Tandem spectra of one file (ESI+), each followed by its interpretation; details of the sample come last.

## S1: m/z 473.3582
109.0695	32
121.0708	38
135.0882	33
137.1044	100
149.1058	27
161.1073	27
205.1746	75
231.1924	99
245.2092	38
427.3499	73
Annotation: Fragments with one fitting formula: 161.1073 C10H13N2+. Formula: undetermined. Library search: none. RT 387 s.

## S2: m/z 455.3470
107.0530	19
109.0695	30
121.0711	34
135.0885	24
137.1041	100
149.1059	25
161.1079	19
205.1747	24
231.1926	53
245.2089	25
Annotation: Formula: undetermined. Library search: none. RT 388 s.

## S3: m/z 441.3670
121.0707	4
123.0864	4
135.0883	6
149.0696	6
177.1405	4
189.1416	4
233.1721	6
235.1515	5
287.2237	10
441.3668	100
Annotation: Formula: undetermined. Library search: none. RT 394 s.

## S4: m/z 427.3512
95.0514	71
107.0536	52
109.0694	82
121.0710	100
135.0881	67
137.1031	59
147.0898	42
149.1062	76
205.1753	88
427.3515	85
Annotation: Formula: undetermined. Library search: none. RT 391 s.

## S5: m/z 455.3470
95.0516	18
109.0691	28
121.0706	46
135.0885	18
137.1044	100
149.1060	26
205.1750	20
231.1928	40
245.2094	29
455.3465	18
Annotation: Formula: undetermined. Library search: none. RT 386 s.

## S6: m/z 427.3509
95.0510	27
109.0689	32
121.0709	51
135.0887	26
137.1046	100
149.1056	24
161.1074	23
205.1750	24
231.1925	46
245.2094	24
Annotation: Fragments with one fitting formula: 161.1074 C10H13N2+. Formula: undetermined. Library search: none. RT 388 s.

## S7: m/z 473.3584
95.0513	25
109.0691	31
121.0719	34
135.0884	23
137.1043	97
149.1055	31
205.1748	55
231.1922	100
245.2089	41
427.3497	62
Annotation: Formula: undetermined. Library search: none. RT 388 s.

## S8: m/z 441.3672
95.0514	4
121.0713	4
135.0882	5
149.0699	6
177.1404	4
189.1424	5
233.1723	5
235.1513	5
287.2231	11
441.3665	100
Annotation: Formula: undetermined. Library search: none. RT 397 s.

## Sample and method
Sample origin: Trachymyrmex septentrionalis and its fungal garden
Instrument: impact HD
Study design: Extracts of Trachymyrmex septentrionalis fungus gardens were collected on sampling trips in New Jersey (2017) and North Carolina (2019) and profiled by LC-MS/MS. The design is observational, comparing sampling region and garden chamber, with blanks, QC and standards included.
Sample metadata: latitude and longitude as deposited: 39.87 N, 74.53 W; extract: dichloromethane:methanol 2:1; material: fungus garden
Project: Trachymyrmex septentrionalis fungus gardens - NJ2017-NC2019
